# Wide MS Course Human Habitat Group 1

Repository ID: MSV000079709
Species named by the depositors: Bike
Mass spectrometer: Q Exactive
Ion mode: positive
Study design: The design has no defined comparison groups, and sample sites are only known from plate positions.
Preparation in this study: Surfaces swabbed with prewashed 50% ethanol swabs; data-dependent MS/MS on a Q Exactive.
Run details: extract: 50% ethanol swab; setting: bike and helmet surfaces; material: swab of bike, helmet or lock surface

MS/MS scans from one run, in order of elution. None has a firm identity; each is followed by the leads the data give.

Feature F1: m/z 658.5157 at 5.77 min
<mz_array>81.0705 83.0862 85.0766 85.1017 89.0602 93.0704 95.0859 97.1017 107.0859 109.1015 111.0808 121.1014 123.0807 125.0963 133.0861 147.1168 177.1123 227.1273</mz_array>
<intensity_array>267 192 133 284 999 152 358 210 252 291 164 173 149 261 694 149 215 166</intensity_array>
Small ions: 147.1168 C11H15+, 111.0808 C7H11O+, 109.1015 C8H13+, 107.0859 C8H11+, 97.1017 C7H13+, 95.0859 C7H11+, 93.0704 C7H9+, 89.0602 C4H9O2+, 85.1017 C6H13+, 85.0766 C4H9N2+, 83.0862 C6H11+, 81.0705 C6H9+.

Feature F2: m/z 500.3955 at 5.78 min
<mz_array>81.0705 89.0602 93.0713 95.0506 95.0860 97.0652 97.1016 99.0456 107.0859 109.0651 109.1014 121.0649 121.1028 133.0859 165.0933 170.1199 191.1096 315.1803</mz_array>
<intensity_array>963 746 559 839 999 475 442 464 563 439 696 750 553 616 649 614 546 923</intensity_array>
Tentative composition C28H54NO6+. A better scan would help confirm this.
Assigned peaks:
m/z 315.1803 C16H27O6+
m/z 121.0649 C8H9O+
m/z 109.1014 C8H13+
m/z 109.0651 C7H9O+
m/z 107.0859 C8H11+
m/z 97.1016 C7H13+
m/z 97.0652 C6H9O+
m/z 95.0860 C7H11+
m/z 81.0705 C6H9+

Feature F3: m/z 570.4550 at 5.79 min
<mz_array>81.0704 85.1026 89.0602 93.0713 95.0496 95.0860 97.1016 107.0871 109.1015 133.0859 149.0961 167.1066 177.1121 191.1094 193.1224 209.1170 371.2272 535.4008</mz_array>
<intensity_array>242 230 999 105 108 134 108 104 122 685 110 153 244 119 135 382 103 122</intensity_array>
C29H64NO9+; most likely C29H60O9 as [M+NH4]+. No structure assigned. A better scan would help confirm this.
Chance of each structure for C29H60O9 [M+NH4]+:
CCCCCCCCCCCCCOCCOCCOCCOCCOCCOCCOCCOCCO: 0.14
something else: 0.86
Assigned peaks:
m/z 371.2272 C16H35O9+
m/z 209.1170 C12H17O3+
m/z 193.1224 C12H17O2+
m/z 177.1121 C8H17O4+
m/z 167.1066 C10H15O2+
m/z 109.1015 C8H13+
m/z 97.1016 C7H13+
m/z 95.0860 C7H11+
m/z 95.0496 C6H7O+
m/z 89.0602 C4H9O2+
m/z 81.0704 C6H9+
